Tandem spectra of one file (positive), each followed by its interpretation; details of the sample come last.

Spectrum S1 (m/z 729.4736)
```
* m/z=671.5086, i=13
* m/z=221.1931, i=6
* m/z=221.1326, i=7, ion=C17H17+
* m/z=209.1329, i=13, ion=C16H17+
* m/z=197.1326, i=12, ion=C15H17+
* m/z=173.1336, i=7, ion=C13H17+
* m/z=171.1166, i=11, ion=C13H15+
* m/z=169.1008, i=6, ion=C13H13+
* m/z=159.1172, i=7, ion=C12H15+
* m/z=157.1017, i=16, ion=C12H13+
* m/z=145.1014, i=29, ion=C11H13+
* m/z=143.0854, i=11, ion=C11H11+
* m/z=135.1165, i=13, ion=C10H15+
* m/z=133.1012, i=21, ion=C10H13+
* m/z=131.0853, i=11, ion=C10H11+
* m/z=121.1014, i=16
* m/z=119.0859, i=23, ion=C9H11+
* m/z=107.0856, i=15, ion=C8H11+
* m/z=105.0702, i=18, ion=C8H9+
* m/z=93.0696, i=8, ion=C7H9+
* m/z=91.9056, i=8
* m/z=85.0286, i=13, ion=C4H5O2+
* m/z=83.0493, i=5, ion=C5H7O+
* m/z=81.0704, i=9, ion=C6H9+
* m/z=80.9745, i=6
* m/z=75.0444, i=100, ion=C3H7O2+
```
Best ion formula, uncertain: C46H65O7+. (p = 0.81). Retention time: 393 s.

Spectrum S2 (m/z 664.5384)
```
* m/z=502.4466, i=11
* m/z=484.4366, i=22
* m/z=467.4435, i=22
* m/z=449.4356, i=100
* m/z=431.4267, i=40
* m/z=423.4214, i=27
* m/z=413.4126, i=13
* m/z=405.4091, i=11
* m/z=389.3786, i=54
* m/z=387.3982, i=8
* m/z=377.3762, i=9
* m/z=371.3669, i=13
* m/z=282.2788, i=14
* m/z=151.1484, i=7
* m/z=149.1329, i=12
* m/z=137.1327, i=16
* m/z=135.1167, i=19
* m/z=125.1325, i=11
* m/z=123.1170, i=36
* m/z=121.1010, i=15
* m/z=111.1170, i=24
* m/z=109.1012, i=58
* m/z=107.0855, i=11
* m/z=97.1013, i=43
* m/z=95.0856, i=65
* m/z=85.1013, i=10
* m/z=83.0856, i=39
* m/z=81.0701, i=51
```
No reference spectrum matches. Ranked ion formulas (unconfirmed): C35H75N3O6P+ (100% of fragment height). By mass alone: 151.1484 C11H19+, 149.1329 C11H17+, 137.1327 C10H17+, 135.1167 C10H15+, 125.1325 C9H17+, 123.1170 C9H15+, 111.1170 C8H15+, 109.1012 C8H13+, 107.0855 C8H11+, 97.1013 C7H13+, 95.0856 C7H11+, 85.1013 C6H13+, 83.0856 C6H11+, 81.0701 C6H9+. Retention time: 395 s.

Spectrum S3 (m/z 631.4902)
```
* m/z=613.4785, i=14, ion=C34H65N2O7+ (H2O lost)
* m/z=595.4702, i=3
* m/z=387.2829, i=2
* m/z=370.2592, i=26, ion=C20H36NO5+
* m/z=369.2759, i=3
* m/z=352.2475, i=12
* m/z=339.2627, i=3
* m/z=322.2380, i=40, ion=C19H32NO3+
* m/z=310.2379, i=33, ion=C18H32NO3+
* m/z=304.2278, i=8, ion=C19H30NO2+
* m/z=292.2277, i=22, ion=C18H30NO2+
* m/z=244.2283, i=5, ion=C14H30NO2+
* m/z=226.2167, i=11, ion=C14H28NO+
* m/z=209.1904, i=5, ion=C14H25O+
* m/z=191.1791, i=6, ion=C14H23+
* m/z=144.0657, i=100, ion=C6H10NO3+
* m/z=127.0388, i=2
* m/z=126.0551, i=41, ion=C6H8NO2+
* m/z=121.1012, i=3
* m/z=110.0239, i=3
* m/z=109.0283, i=3
* m/z=108.0443, i=4
* m/z=99.0441, i=3
* m/z=98.0602, i=5, ion=C5H8NO+
* m/z=97.0287, i=2
* m/z=96.0445, i=34, ion=C5H6NO+
* m/z=84.0446, i=45, ion=C4H6NO+
* m/z=83.0860, i=2
```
C34H67N2O8+; most likely C34H66N2O8 as [M+H]+. No structure assigned. (p = 0.86). Retention time: 398 s.
Candidates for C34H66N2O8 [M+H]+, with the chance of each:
  CCCCCCCCCCCC(O)CC(=O)NC(C=O)C(NC(=O)CC(O)CCCCCCCCCCC)C(O)C(O)CO (15%)
  CCCCCCCCCCCC(O)CC(=O)NC1C(O)OC(CO)C(O)C1NC(=O)CC(O)CCCCCCCCCCC (in silico) (6%)
  something else (79%)

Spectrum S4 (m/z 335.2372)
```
* m/z=221.1324, i=15, ion=C17H17+
* m/z=212.1559, i=17, ion=C16H20+•
* m/z=211.1485, i=17, ion=C16H19+
* m/z=209.1326, i=17, ion=C16H17+
* m/z=199.1481, i=34, ion=C15H19+
* m/z=197.1324, i=32, ion=C15H17+
* m/z=195.1172, i=18, ion=C15H15+
* m/z=187.1483, i=28, ion=C14H19+
* m/z=185.1326, i=17, ion=C14H17+
* m/z=175.1484, i=22, ion=C13H19+
* m/z=173.1326, i=68, ion=C13H17+
* m/z=171.1171, i=37, ion=C13H15+
* m/z=159.1169, i=24, ion=C12H15+
* m/z=158.1096, i=17, ion=C12H14+•
* m/z=157.1014, i=49, ion=C12H13+
* m/z=147.1170, i=19, ion=C11H15+
* m/z=145.1013, i=74, ion=C11H13+
* m/z=143.0855, i=26, ion=C11H11+
* m/z=133.1013, i=100, ion=C10H13+
* m/z=131.0856, i=78, ion=C10H11+
* m/z=121.1016, i=22
* m/z=119.0857, i=67, ion=C9H11+
* m/z=107.0857, i=28, ion=C8H11+
* m/z=105.0701, i=51, ion=C8H9+
* m/z=95.0858, i=14, ion=C7H11+
* m/z=93.0699, i=26, ion=C7H9+
* m/z=91.0542, i=28, ion=C7H7+
* m/z=81.0702, i=19, ion=C6H9+
```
Best ion formula, uncertain: C24H31O+. (p = 0.59). Retention time: 405 s.

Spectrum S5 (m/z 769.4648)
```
* m/z=769.4644, i=100, ion=C46H66NaO8+ (precursor)
* m/z=623.4075, i=10, ion=C40H56NaO4+
* m/z=607.4118, i=5, ion=C40H56NaO3+
* m/z=605.3966, i=88, ion=C40H54NaO3+
* m/z=513.3364, i=4
* m/z=499.3190, i=9
* m/z=407.2557, i=4, ion=C25H36NaO3+
* m/z=187.0578, i=67, ion=C6H12NaO5+
* m/z=185.1320, i=4, ion=C14H17+
* m/z=183.1169, i=4, ion=C14H15+
* m/z=173.1320, i=5, ion=C13H17+
* m/z=171.1163, i=5, ion=C13H15+
* m/z=169.1017, i=3
* m/z=159.1172, i=7, ion=C12H15+
* m/z=157.1014, i=8, ion=C12H13+
* m/z=147.1166, i=4, ion=C11H15+
* m/z=145.1015, i=9, ion=C11H13+
* m/z=143.0856, i=3
* m/z=133.1013, i=8, ion=C10H13+
* m/z=131.0854, i=4, ion=C10H11+
* m/z=119.0856, i=10, ion=C9H11+
* m/z=109.1014, i=5, ion=C8H13+
* m/z=107.0857, i=6, ion=C8H11+
* m/z=105.0699, i=8, ion=C8H9+
* m/z=95.0855, i=3
* m/z=93.0701, i=5, ion=C7H9+
* m/z=91.9060, i=3
* m/z=91.0543, i=3
```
C46H66NaO8+; most likely C46H66O8 as [M+Na]+. No structure assigned. Likely class: Prenol lipids. (p = 0.87). Retention time: 407 s.

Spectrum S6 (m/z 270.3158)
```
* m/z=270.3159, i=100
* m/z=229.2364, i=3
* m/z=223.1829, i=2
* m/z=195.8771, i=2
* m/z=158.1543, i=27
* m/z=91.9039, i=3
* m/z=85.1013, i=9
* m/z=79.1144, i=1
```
The ion is C18H40N+. Retention time: 413 s.

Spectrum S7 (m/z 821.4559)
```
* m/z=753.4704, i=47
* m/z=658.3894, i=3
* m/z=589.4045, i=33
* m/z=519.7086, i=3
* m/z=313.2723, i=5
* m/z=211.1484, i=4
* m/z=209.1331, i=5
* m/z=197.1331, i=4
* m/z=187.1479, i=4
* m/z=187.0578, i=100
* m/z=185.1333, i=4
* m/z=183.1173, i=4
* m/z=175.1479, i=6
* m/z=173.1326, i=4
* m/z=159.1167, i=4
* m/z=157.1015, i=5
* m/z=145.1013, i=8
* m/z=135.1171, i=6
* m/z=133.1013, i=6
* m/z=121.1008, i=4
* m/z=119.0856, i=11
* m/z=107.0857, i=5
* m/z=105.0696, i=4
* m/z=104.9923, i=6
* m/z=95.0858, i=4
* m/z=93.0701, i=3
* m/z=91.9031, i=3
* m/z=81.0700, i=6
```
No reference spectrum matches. Formula: undetermined. By mass alone: 157.1015 C12H13+, 145.1013 C11H13+, 135.1171 C10H15+, 133.1013 C10H13+, 119.0856 C9H11+, 107.0857 C8H11+, 81.0700 C6H9+. Retention time: 413 s.

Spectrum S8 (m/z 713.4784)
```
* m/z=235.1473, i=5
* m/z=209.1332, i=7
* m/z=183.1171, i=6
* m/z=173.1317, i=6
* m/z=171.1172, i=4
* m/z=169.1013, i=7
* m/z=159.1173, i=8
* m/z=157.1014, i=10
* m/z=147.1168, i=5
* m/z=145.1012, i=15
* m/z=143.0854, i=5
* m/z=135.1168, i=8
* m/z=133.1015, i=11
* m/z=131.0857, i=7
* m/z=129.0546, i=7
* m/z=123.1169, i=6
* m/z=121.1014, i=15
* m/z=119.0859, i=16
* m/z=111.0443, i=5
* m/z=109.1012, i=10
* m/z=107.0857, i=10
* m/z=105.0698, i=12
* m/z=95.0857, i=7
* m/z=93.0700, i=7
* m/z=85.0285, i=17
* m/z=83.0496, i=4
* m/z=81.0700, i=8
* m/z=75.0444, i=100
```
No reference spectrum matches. Ranked ion formulas (unconfirmed): C46H65O6+ (100% of fragment height). The first would be C46H64O6 as [M+H]+. Assuming C46H65O6+: peaks explained: 235.1473 C18H19+, 209.1332 C16H17+, 183.1171 C14H15+, 173.1317 C13H17+, 171.1172 C13H15+, 169.1013 C13H13+, 159.1173 C12H15+, 157.1014 C12H13+, 147.1168 C11H15+, 145.1012 C11H13+, 143.0854 C11H11+, 135.1168 C10H15+, 133.1015 C10H13+, 131.0857 C10H11+, 129.0546 C6H9O3+, 123.1169 C9H15+, 119.0859 C9H11+, 111.0443 C6H7O2+, 109.1012 C8H13+, 107.0857 C8H11+, 105.0698 C8H9+, 95.0857 C7H11+, 93.0700 C7H9+, 85.0285 C4H5O2+, 83.0496 C5H7O+, 81.0700 C6H9+, 75.0444 C3H7O2+. Retention time: 414 s.

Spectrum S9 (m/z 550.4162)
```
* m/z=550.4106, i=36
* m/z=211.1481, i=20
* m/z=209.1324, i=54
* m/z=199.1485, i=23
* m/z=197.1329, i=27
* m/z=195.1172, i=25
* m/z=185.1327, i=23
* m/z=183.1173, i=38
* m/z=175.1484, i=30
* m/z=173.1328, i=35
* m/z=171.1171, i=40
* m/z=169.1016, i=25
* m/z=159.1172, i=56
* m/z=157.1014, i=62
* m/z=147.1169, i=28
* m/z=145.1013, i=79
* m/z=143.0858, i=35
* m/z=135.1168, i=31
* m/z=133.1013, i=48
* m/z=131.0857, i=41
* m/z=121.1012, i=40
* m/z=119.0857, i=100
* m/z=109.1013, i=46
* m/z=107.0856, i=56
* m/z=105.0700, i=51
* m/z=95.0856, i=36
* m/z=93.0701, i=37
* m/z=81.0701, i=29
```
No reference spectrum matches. Formula: undetermined. By mass alone: 173.1328 C13H17+, 171.1171 C13H15+, 169.1016 C13H13+, 159.1172 C12H15+, 157.1014 C12H13+, 147.1169 C11H15+, 145.1013 C11H13+, 143.0858 C11H11+, 135.1168 C10H15+, 133.1013 C10H13+, 131.0857 C10H11+, 119.0857 C9H11+, 109.1013 C8H13+, 107.0856 C8H11+, 105.0700 C8H9+, 95.0856 C7H11+, 93.0701 C7H9+, 81.0701 C6H9+. Retention time: 415 s.

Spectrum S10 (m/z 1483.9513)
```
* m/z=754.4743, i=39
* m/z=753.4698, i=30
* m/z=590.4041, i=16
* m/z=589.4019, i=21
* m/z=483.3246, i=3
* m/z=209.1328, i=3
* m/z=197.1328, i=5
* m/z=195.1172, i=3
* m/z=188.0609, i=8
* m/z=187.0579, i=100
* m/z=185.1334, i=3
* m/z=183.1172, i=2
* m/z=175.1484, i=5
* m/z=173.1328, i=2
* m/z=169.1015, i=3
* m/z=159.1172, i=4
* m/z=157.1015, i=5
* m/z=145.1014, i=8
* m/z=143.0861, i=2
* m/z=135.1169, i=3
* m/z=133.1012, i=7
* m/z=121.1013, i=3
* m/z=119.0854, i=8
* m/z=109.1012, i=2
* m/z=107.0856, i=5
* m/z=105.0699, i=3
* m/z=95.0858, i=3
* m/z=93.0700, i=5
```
Best ion formula, uncertain: C92H132NaO14+. Another ion of the same compound would help confirm this. Much of the strong signal is not assigned to this ion. Retention time: 415 s.

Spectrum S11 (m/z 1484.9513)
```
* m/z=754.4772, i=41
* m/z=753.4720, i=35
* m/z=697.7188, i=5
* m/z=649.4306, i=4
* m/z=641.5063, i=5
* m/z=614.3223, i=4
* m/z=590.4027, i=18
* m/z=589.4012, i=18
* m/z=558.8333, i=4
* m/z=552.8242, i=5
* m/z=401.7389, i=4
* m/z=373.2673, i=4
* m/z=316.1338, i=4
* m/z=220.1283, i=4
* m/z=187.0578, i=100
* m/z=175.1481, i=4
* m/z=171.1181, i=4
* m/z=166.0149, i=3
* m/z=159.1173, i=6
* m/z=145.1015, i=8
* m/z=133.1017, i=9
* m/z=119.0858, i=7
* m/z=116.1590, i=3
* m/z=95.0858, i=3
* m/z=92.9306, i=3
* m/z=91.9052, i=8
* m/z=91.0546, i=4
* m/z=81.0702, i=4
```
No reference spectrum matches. Formula: undetermined. By mass alone: 159.1173 C12H15+, 145.1015 C11H13+, 133.1017 C10H13+, 119.0858 C9H11+. Retention time: 416 s.

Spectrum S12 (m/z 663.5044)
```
* m/z=465.4308, i=20, ion=C30H57O3+
* m/z=447.4187, i=6
* m/z=439.4156, i=3
* m/z=423.3834, i=12, ion=C27H51O3+
* m/z=421.4046, i=6, ion=C28H53O2+
* m/z=403.3938, i=100
* m/z=385.3833, i=22
* m/z=377.3778, i=7, ion=C26H49O+
* m/z=307.3001, i=3
* m/z=177.1637, i=2
* m/z=165.1639, i=3
* m/z=163.1483, i=3
* m/z=151.1483, i=4
* m/z=149.1326, i=7, ion=C11H17+
* m/z=137.1326, i=7, ion=C10H17+
* m/z=135.1169, i=10, ion=C10H15+
* m/z=125.1327, i=5, ion=C9H17+
* m/z=123.1169, i=15, ion=C9H15+
* m/z=121.1012, i=10
* m/z=111.1169, i=13, ion=C8H15+
* m/z=109.1013, i=24, ion=C8H13+
* m/z=107.0857, i=4, ion=C8H11+
* m/z=97.1013, i=22, ion=C7H13+
* m/z=95.0856, i=37, ion=C7H11+
* m/z=93.0700, i=3
* m/z=85.1013, i=3
* m/z=83.0857, i=19, ion=C6H11+
* m/z=81.0701, i=30, ion=C6H9+
```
C36H71O10+; most likely C36H70O10 as [M+H]+. No structure assigned. (p = 0.79). Retention time: 416 s.

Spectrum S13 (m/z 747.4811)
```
* m/z=495.3723, i=21
* m/z=221.1328, i=8, ion=C17H17+
* m/z=197.1324, i=13, ion=C15H17+
* m/z=195.1167, i=9, ion=C15H15+
* m/z=175.1480, i=11, ion=C13H19+
* m/z=171.1171, i=14, ion=C13H15+
* m/z=169.1011, i=10, ion=C13H13+
* m/z=167.1067, i=22, ion=C10H15O2+
* m/z=159.1171, i=21, ion=C12H15+
* m/z=157.1016, i=22, ion=C12H13+
* m/z=147.1166, i=10, ion=C11H15+
* m/z=145.1014, i=33, ion=C11H13+
* m/z=143.0857, i=12, ion=C11H11+
* m/z=135.1165, i=10, ion=C10H15+
* m/z=133.1014, i=22, ion=C10H13+
* m/z=131.0857, i=8, ion=C10H11+
* m/z=129.0548, i=8, ion=C6H9O3+
* m/z=121.1014, i=18
* m/z=119.0858, i=32, ion=C9H11+
* m/z=109.1013, i=11, ion=C8H13+
* m/z=107.0855, i=18, ion=C8H11+
* m/z=105.0700, i=16, ion=C8H9+
* m/z=95.0857, i=12, ion=C7H11+
* m/z=93.0699, i=20, ion=C7H9+
* m/z=85.0287, i=19, ion=C4H5O2+
* m/z=83.0494, i=8, ion=C5H7O+
* m/z=81.0702, i=15, ion=C6H9+
* m/z=75.0444, i=100, ion=C3H7O2+
```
Best ion formula, uncertain: C46H67O8+. (p = 0.59). Retention time: 417 s.

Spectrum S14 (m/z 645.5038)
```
* m/z=627.4911, i=15
* m/z=384.2759, i=12, ion=C21H38NO5+
* m/z=370.2586, i=12, ion=C20H36NO5+
* m/z=366.2649, i=7
* m/z=352.2499, i=4
* m/z=336.2534, i=18, ion=C20H34NO3+
* m/z=324.2534, i=15, ion=C19H34NO3+
* m/z=322.2373, i=20, ion=C19H32NO3+
* m/z=318.2447, i=4
* m/z=310.2379, i=18, ion=C18H32NO3+
* m/z=306.2427, i=7, ion=C19H32NO2+
* m/z=304.2255, i=4
* m/z=292.2260, i=12, ion=C18H30NO2+
* m/z=240.2327, i=3
* m/z=226.2161, i=5, ion=C14H28NO+
* m/z=144.0657, i=100, ion=C6H10NO3+
* m/z=126.0552, i=43, ion=C6H8NO2+
* m/z=121.1013, i=3
* m/z=110.0241, i=4, ion=C5H4NO2+
* m/z=109.0285, i=4
* m/z=108.0447, i=3
* m/z=99.0442, i=5, ion=C5H7O2+
* m/z=98.0603, i=5, ion=C5H8NO+
* m/z=97.1010, i=4
* m/z=96.0445, i=30, ion=C5H6NO+
* m/z=95.0857, i=4
* m/z=84.0445, i=40, ion=C4H6NO+
* m/z=81.0705, i=5, ion=C6H9+
```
C35H69N2O8+; most likely C35H68N2O8 as [M+H]+. No structure assigned. (p = 0.81). Retention time: 420 s.

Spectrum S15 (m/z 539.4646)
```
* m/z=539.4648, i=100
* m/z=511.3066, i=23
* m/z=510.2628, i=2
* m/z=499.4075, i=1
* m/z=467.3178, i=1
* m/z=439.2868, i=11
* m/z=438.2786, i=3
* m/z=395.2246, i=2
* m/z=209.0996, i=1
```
The ion is C31H64NaO5+. Another ion of the same compound would help confirm this. Retention time: 421 s.

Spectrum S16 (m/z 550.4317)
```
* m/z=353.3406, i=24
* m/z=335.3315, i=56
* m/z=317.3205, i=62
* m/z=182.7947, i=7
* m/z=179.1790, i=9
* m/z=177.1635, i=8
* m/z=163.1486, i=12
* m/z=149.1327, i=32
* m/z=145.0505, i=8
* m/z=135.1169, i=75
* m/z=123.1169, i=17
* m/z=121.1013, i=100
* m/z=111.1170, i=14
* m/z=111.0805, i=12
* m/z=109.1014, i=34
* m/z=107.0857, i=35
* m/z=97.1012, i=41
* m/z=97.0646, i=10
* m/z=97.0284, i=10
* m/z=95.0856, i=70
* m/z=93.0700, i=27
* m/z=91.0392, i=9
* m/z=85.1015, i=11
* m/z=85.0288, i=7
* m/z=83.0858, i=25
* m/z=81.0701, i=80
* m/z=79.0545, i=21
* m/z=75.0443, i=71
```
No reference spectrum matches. Formula: undetermined. By mass alone: 163.1486 C12H19+, 149.1327 C11H17+, 135.1169 C10H15+, 123.1169 C9H15+, 111.1170 C8H15+, 111.0805 C7H11O+, 109.1014 C8H13+, 107.0857 C8H11+, 97.1012 C7H13+, 95.0856 C7H11+, 93.0700 C7H9+, 91.0392 C3H7O3+, 85.1015 C6H13+, 85.0288 C4H5O2+, 83.0858 C6H11+, 81.0701 C6H9+, 79.0545 C6H7+, 75.0443 C3H7O2+. Retention time: 423 s.

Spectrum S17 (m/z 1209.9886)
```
* m/z=1172.4872, i=3
* m/z=1162.6654, i=3
* m/z=1146.9602, i=3
* m/z=462.2380, i=3
* m/z=443.4449, i=16, ion=C28H59O3+
* m/z=425.4352, i=10, ion=C28H57O2+
* m/z=407.4789, i=6
* m/z=407.4250, i=100, ion=C28H55O+
* m/z=389.4149, i=28, ion=C28H53+
* m/z=181.1951, i=3
* m/z=167.1788, i=5, ion=C12H23+
* m/z=165.1647, i=5, ion=C12H21+
* m/z=153.1642, i=6, ion=C11H21+
* m/z=151.1484, i=7, ion=C11H19+
* m/z=139.1483, i=8, ion=C10H19+
* m/z=137.1323, i=13, ion=C10H17+
* m/z=125.1328, i=21, ion=C9H17+
* m/z=123.1170, i=18, ion=C9H15+
* m/z=111.1170, i=54, ion=C8H15+
* m/z=109.1015, i=28, ion=C8H13+
* m/z=97.1013, i=89, ion=C7H13+
* m/z=95.0857, i=37, ion=C7H11+
* m/z=91.9025, i=5
* m/z=85.1014, i=12, ion=C6H13+
* m/z=85.0649, i=4
* m/z=83.0858, i=55, ion=C6H11+
* m/z=81.0702, i=37, ion=C6H9+
* m/z=79.0539, i=3
```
Tentatively CC(O)CCCCCCCCCCCCCCCCCCCCCCCC(O)CCOC1OC(CO)C(O)C(O)C1O or a related isomer (C34H68O8, [2M+H]+). Another ion of the same compound would help confirm this. (p = 0.50). Retention time: 430 s.

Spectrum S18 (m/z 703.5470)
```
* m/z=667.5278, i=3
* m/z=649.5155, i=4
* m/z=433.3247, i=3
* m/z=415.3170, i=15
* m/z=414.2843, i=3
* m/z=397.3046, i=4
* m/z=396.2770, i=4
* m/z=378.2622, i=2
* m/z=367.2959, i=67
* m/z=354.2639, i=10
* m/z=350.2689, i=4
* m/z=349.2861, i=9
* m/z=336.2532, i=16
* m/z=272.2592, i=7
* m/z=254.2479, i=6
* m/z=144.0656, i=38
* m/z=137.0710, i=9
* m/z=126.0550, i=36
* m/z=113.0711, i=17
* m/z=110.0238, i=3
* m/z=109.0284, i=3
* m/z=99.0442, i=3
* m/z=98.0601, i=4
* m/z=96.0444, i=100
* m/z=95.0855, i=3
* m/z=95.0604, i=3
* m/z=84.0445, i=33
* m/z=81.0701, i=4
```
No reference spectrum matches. Ranked ion formulas (unconfirmed): C38H75N2O9+ (98% of fragment height). Assuming C38H75N2O9+: peaks explained: 415.3170 C22H43N2O5+, 397.3046 C22H41N2O4+, 367.2959 C21H39N2O3+, 354.2639 C20H36NO4+, 349.2861 C21H37N2O2+, 336.2532 C20H34NO3+, 272.2592 C16H34NO2+, 254.2479 C16H32NO+, 144.0656 C6H10NO3+, 137.0710 C7H9N2O+, 126.0550 C6H8NO2+, 113.0711 C5H9N2O+, 98.0601 C5H8NO+, 96.0444 C5H6NO+, 84.0445 C4H6NO+, 81.0701 C6H9+. Retention time: 436 s.

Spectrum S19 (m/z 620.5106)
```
* m/z=441.4355, i=7
* m/z=423.4194, i=100, ion=C28H55O2+
* m/z=405.4089, i=31
* m/z=402.7162, i=5
* m/z=393.4112, i=8, ion=C27H53O+
* m/z=387.3981, i=30
* m/z=291.3055, i=9, ion=C21H39+
* m/z=234.8225, i=6
* m/z=179.1804, i=5, ion=C13H23+
* m/z=165.1637, i=11, ion=C12H21+
* m/z=163.1477, i=5, ion=C12H19+
* m/z=151.1482, i=16, ion=C11H19+
* m/z=149.1322, i=5, ion=C11H17+
* m/z=139.1066, i=5
* m/z=137.1326, i=24, ion=C10H17+
* m/z=135.1167, i=20, ion=C10H15+
* m/z=125.1325, i=15, ion=C9H17+
* m/z=123.1169, i=38, ion=C9H15+
* m/z=121.1013, i=6
* m/z=111.1169, i=45, ion=C8H15+
* m/z=109.1013, i=80, ion=C8H13+
* m/z=97.1013, i=76, ion=C7H13+
* m/z=95.0855, i=92, ion=C7H11+
* m/z=91.9053, i=5
* m/z=85.1015, i=8, ion=C6H13+
* m/z=83.0857, i=73, ion=C6H11+
* m/z=81.0701, i=59, ion=C6H9+
```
Best ion formula, uncertain: C34H70NO8+. (p = 0.59). Retention time: 441 s.

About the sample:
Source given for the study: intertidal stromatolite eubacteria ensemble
Acquired on: Q Exactive
Preparation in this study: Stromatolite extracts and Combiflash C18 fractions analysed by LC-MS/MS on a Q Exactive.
Setting: intertidal pool
Data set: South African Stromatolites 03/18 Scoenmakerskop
